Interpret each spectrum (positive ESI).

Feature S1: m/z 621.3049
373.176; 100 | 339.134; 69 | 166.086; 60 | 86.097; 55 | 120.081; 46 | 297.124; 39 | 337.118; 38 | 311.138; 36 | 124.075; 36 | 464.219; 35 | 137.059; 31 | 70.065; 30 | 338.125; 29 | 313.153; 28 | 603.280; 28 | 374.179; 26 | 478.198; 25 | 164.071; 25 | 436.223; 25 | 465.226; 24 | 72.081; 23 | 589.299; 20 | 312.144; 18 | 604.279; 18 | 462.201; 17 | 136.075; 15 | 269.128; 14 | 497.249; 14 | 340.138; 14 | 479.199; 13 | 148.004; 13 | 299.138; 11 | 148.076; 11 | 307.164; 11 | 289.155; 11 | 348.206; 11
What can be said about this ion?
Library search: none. Candidate ion formulas, none certain: C37H41N4O5+ (score 0.11, explains 91%). Neutral losses: NH3 to 604.279. Fragments with one fitting formula: 120.081 C8H10N+, 86.097 C5H12N+, 72.081 C4H10N+, 70.065 C4H8N+. Retention time: 3.3 min.

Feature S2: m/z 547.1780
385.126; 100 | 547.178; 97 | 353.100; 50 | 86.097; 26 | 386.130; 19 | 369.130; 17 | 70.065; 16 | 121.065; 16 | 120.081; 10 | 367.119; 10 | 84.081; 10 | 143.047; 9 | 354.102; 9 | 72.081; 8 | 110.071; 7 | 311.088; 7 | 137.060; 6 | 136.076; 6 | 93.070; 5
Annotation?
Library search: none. Candidate ion formulas, none certain: C22H31N2O14+ (score 0.16, explains 92%). Neutral losses: C6H10O5 to 385.126. Fragments with one fitting formula: 120.081 C8H10N+, 110.071 C5H8N3+, 86.097 C5H12N+, 84.081 C5H10N+, 72.081 C4H10N+, 70.065 C4H8N+. Retention time: 3.2 min.

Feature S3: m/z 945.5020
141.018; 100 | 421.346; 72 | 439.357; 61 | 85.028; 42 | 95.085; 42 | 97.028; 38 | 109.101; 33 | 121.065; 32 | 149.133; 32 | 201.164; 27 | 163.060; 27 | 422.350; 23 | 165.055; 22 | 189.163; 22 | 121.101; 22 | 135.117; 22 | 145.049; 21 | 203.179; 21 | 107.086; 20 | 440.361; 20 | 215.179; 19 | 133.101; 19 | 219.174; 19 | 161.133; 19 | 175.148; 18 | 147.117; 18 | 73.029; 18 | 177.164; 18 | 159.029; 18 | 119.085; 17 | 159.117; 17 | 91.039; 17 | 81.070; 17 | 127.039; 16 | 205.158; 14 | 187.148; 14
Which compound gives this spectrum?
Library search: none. No confident formula. Fragments with one fitting formula: 161.133 C12H17+, 159.117 C12H15+, 149.133 C11H17+, 147.117 C11H15+, 135.117 C10H15+, 133.101 C10H13+, 127.039 C6H7O3+, 121.101 C9H13+, 119.085 C9H11+, 109.101 C8H13+, 107.086 C8H11+, 95.085 C7H11+, 91.039 C3H7O3+, 85.028 C4H5O2+, 81.070 C6H9+, 73.029 C3H5O2+. Retention time: 3.2 min.

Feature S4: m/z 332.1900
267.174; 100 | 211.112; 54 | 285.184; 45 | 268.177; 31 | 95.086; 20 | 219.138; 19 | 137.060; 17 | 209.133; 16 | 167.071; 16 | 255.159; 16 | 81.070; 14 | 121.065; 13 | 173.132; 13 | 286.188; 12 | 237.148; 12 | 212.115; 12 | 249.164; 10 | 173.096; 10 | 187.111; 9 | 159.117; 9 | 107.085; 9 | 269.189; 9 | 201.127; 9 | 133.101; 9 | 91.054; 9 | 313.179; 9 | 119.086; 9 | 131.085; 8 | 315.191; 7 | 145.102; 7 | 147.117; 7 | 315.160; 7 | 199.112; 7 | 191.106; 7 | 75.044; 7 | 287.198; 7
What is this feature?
Ion formula probably C16H30NO4S+. This scan alone may not settle the call. Much of the strong signal is not assigned to this ion. Retention time: 3.3 min.

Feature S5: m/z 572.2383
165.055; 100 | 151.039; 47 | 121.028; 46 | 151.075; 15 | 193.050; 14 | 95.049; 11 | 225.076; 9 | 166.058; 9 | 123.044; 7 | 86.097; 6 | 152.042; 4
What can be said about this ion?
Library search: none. No confident formula. Fragments with one fitting formula: 95.049 C6H7O+, 86.097 C5H12N+. Retention time: 3.1 min.

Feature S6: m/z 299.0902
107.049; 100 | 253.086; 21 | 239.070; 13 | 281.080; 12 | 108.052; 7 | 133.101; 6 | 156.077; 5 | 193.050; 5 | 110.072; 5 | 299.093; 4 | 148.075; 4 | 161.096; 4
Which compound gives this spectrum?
Ion C17H15O5+, likely [M+H]+ of C17H14O5; structure open. Estimated probability 0.86. Retention time: 3.0 min.
Possible structures for C17H14O5 [M+H]+ (probability): O=C1C=C(c2ccc(O)cc2O)C(Cc2ccc(O)cc2)O1: 50% | Eutypoid D, O=C1OCC(Cc2ccc(O)cc2)=C1c1cc(O)cc(O)c1: 4% | O=C(O)C=C1c2ccc(O)cc2OC1Cc1ccc(O)cc1: 4% | other: 42%
Peak formulas, by exact mass: 299.093 = precursor | 281.080 = C17H13O4+ (loss of H2O) | 253.086 = C16H13O3+ (loss of CH2O2) | 239.070 = C15H11O3+ (loss of C2H4O2) | 193.050 = C10H9O4+ (loss of C7H6O) | 107.049 = C7H7O+ (loss of C10H8O4)

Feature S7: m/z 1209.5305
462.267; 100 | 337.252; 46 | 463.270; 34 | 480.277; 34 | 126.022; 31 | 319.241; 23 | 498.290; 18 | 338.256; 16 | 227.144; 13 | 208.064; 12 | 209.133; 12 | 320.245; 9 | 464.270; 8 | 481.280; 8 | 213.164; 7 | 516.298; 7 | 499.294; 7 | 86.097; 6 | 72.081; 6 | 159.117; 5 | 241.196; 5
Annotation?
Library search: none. No confident formula. Fragments with one fitting formula: 159.117 C12H15+, 86.097 C5H12N+, 72.081 C4H10N+. Retention time: 3.1 min.

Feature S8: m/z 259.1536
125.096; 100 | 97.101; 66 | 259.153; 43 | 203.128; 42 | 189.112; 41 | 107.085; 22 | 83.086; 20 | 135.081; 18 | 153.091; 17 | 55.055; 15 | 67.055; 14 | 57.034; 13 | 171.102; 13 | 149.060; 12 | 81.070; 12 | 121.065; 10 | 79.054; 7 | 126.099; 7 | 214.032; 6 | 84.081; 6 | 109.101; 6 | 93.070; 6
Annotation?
Ion C13H23O5+, likely [M+H]+ of C13H22O5; structure open. Estimated probability 0.86. Retention time: 3.3 min.
Possible structures for C13H22O5 [M+H]+ (probability): COC(=O)CCCCCCCC(=O)OCC1CO1 (in silico): 5% | 9-[(3-methyloxiran-2-yl)methoxy]-9-oxononanoic acid, CC1OC1COC(=O)CCCCCCCC(=O)O: 4% | 10-(oxiran-2-ylmethoxy)-10-oxodecanoic acid, O=C(O)CCCCCCCCC(=O)OCC1CO1: 3% | other: 88%
Peak formulas, by exact mass: 259.153 = precursor | 203.128 = C10H19O4+ (loss of C3H4O) | 189.112 = C9H17O4+ (loss of C4H6O) | 171.102 = C9H15O3+ (loss of C4H8O2) | 153.091 = C9H13O2+ (loss of C4H10O3) | 135.081 = C9H11O+ (loss of C4H12O4) | 125.096 = C8H13O+ (loss of C5H10O4) | 121.065 = C8H9O+ (loss of C5H14O4) | 109.101 = C8H13+ (loss of C5H10O5) | 107.085 = C8H11+ (loss of C5H12O5) | 97.101 = C7H13+ (loss of C6H10O5) | 93.070 = C7H9+ (loss of C6H14O5) | 83.086 = C6H11+ (loss of C7H12O5) | 81.070 = C6H9+ (loss of C7H14O5) | 79.054 = C6H7+ (loss of C7H16O5) | 67.055 = C5H7+ (loss of C8H16O5) | 57.034 = C3H5O+ | 55.055 = C4H7+

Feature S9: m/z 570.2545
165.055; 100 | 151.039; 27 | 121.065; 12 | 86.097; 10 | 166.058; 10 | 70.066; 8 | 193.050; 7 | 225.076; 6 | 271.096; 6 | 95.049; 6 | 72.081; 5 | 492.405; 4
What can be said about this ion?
Ion C27H40NO12+, likely [M+NH4]+ of C27H36O12; structure open. Estimated probability 0.71. Retention time: 3.1 min.
Possible structures for C27H36O12 [M+NH4]+ (probability): CC=C1C(OC2CC(CO)C(O)C(O)C2O)OC=C(C(=O)OC)C1CC(=O)OCC(OC)c1ccc(O)cc1 (in silico): 9% | CC=C1C(OC2CC(CO)C(O)C(O)C2O)OC=C(C(=O)OC)C1CC(=O)OCCc1ccc(OC)c(O)c1 (in silico): 4% | other: 87%
Peak formulas, by exact mass: 271.096 = C16H15O4+ | 225.076 = C11H13O5+ | 193.050 = C10H9O4+ | 165.055 = C9H9O3+ | 151.039 = C8H7O3+ | 121.065 = C8H9O+ | 95.049 = C6H7O+

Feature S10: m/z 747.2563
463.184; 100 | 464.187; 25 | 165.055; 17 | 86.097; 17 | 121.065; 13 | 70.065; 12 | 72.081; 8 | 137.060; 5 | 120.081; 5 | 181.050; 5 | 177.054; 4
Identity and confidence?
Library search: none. Candidate ion formulas, none certain: C30H43N4O18+ (score 0.17, explains 98%). Fragments with one fitting formula: 120.081 C8H10N+, 86.097 C5H12N+, 72.081 C4H10N+, 70.065 C4H8N+. Retention time: 3.2 min.

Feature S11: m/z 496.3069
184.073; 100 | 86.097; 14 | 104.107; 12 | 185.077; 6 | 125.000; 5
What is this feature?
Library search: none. No confident formula. Fragments with one fitting formula: 104.107 C5H14NO+, 86.097 C5H12N+. Retention time: 3.2 min.

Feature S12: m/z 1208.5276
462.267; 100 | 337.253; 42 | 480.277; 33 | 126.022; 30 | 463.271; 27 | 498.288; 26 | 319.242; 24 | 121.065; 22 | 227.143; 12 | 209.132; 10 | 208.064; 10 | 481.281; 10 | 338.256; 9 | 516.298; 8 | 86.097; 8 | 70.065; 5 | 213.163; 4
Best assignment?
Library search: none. No confident formula. Fragments with one fitting formula: 121.065 C8H9O+, 86.097 C5H12N+. Retention time: 3.2 min.

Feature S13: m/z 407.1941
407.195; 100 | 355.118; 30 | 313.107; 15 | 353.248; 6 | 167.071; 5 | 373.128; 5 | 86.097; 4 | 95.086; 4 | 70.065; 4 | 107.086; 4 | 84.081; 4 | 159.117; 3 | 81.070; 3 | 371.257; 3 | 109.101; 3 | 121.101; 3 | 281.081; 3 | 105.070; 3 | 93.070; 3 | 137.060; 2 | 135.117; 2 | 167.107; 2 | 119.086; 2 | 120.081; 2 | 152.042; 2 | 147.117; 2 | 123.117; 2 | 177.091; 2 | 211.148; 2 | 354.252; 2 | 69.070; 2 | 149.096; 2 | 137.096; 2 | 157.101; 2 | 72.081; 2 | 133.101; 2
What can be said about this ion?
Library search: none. No confident formula. Fragments with one fitting formula: 159.117 C12H15+, 157.101 C12H13+, 149.096 C10H13O+, 147.117 C11H15+, 137.096 C9H13O+, 135.117 C10H15+, 133.101 C10H13+, 123.117 C9H15+, 121.101 C9H13+, 120.081 C8H10N+, 119.086 C9H11+, 109.101 C8H13+, 107.086 C8H11+, 105.070 C8H9+, 95.086 C7H11+, 93.070 C7H9+, 86.097 C5H12N+, 84.081 C5H10N+, 81.070 C6H9+, 72.081 C4H10N+, 70.065 C4H8N+, 69.070 C5H9+. Retention time: 3.1 min.

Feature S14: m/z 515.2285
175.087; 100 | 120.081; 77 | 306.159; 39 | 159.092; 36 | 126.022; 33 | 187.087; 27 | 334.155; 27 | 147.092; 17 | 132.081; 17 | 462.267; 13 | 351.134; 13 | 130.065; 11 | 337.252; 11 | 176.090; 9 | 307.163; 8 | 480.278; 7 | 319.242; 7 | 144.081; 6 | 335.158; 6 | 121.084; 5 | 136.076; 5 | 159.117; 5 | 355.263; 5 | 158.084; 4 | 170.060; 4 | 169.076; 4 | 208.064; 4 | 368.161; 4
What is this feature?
[M+H]+ of C29H30N4O5; probably NC(Cc1ccccc1)C(=O)NC(Cc1c[nH]c2ccccc12)C(=O)NC(Cc1ccc(O)cc1)C(=O)O or a near isomer. Estimated probability 0.77. Retention time: 3.2 min.
Possible structures for C29H30N4O5 [M+H]+ (probability): NC(Cc1ccccc1)C(=O)NC(Cc1c[nH]c2ccccc12)C(=O)NC(Cc1ccc(O)cc1)C(=O)O: 77% | other: 23%
Peak formulas, by exact mass: 368.161 = C20H22N3O4+ (loss of C9H9NO) | 351.134 = C20H19N2O4+ (loss of C9H12N2O) | 334.155 = C20H20N3O2+ (loss of C9H11NO3) | 306.159 = C19H20N3O+ | 187.087 = C11H11N2O+ | 175.087 = C10H11N2O+ | 170.060 = C11H8NO+ | 169.076 = C11H9N2+ | 159.117 = C12H15+ | 159.092 = C10H11N2+ | 147.092 = C9H11N2+ | 144.081 = C10H10N+ | 136.076 = C8H10NO+ | 132.081 = C9H10N+ | 130.065 = C9H8N+ | 120.081 = C8H10N+

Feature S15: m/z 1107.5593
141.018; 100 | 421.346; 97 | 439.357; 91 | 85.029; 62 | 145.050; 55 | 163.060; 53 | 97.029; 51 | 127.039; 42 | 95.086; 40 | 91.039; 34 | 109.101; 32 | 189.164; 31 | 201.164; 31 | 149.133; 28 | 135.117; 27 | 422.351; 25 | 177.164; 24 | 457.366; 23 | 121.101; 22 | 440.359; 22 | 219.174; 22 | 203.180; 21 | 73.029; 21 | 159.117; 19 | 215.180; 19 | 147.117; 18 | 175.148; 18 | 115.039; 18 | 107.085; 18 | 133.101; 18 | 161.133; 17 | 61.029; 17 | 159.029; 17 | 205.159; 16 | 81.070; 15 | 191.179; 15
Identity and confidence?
Tentatively CC1(C)CC2C3=CCC4C5(C)CCC(OC6OC(C(=O)O)C(O)C(O)C6OC6OC(CO)C(O)C(O)C6OC6OC(CO)C(O)C(O)C6O)C(C)(CO)C5CCC4(C)C3(C)CCC2(C)C(OC2OCC(O)C(O)C2O)C1O or a related isomer (C53H86O24, [M+H]+). Likely class: Prenol lipids. Estimated probability 0.53. Retention time: 3.1 min.
Possible structures for C53H86O24 [M+H]+ (probability): Soyasaponin A2, CC1(C)CC2C3=CCC4C5(C)CCC(OC6OC(C(=O)O)C(O)C(O)C6OC6OC(CO)C(O)C(O)C6O)C(C)(CO)C5CCC4(C)C3(C)CCC2(C)C(OC2OCC(O)C(OC3OC(CO)C(O)C(O)C3O)C2O)C1O: 30% | CC1(C)CC2C3=CCC4C5(C)CCC(OC6OC(C(=O)O)C(O)C(O)C6OC6OC(CO)C(O)C(O)C6O)C(C)(CO)C5CCC4(C)C3(C)CCC2(C)C(OC2OCC(O)C(O)C2OC2OC(CO)C(O)C(O)C2O)C1O: 12% | CC1(C)CC2C3=CCC4C5(C)CCC(OC6OC(C(=O)O)C(O)C(O)C6OC6OC(CO)C(O)C(O)C6OC6OC(CO)C(O)C(O)C6O)C(C)(CO)C5CCC4(C)C3(C)CCC2(C)C(OC2OCC(O)C(O)C2O)C1O: 6% | CC1(C)CC(O)C2(CO)C(O)CC3(C)C(=CCC4C5(C)CCC(OC6OC(C(=O)O)C(O)C(OC7OCC(O)C(O)C7OC7OC(CO)C(O)C(O)C7O)C6OC6OC(CO)C(O)C(O)C6O)C(C)(C)C5CCC43C)C2C1: 6% | other: 46%
Peak formulas, by exact mass: 457.366 = C30H49O3+ | 439.357 = C30H47O2+ | 421.346 = C30H45O+ | 219.174 = C15H23O+ | 215.180 = C16H23+ | 205.159 = C14H21O+ | 203.180 = C15H23+ | 201.164 = C15H21+ | 191.179 = C14H23+ | 189.164 = C14H21+ | 177.164 = C13H21+ | 175.148 = C13H19+ | 163.060 = C6H11O5+ | 161.133 = C12H17+ | 159.117 = C12H15+ | 159.029 = C6H7O5+ | 149.133 = C11H17+ | 147.117 = C11H15+ | 145.050 = C6H9O4+ | 141.018 = C6H5O4+ | 135.117 = C10H15+ | 133.101 = C10H13+ | 127.039 = C6H7O3+ | 121.101 = C9H13+ | 115.039 = C5H7O3+ | 109.101 = C8H13+ | 107.085 = C8H11+ | 97.029 = C5H5O2+ | 95.086 = C7H11+ | 91.039 = C3H7O3+ | 85.029 = C4H5O2+ | 81.070 = C6H9+ | 73.029 = C3H5O2+ | 61.029 = C2H5O2+

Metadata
Sample origin: Mus musculus
Instrument: Q Exactive
Study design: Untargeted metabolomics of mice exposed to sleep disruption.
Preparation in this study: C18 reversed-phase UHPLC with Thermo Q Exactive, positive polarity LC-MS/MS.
Strain: C57BL/6N
Method: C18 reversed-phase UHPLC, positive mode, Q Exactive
Treatment: sleep disruption (group not specified)
Project: ONR MouseStudy
MassIVE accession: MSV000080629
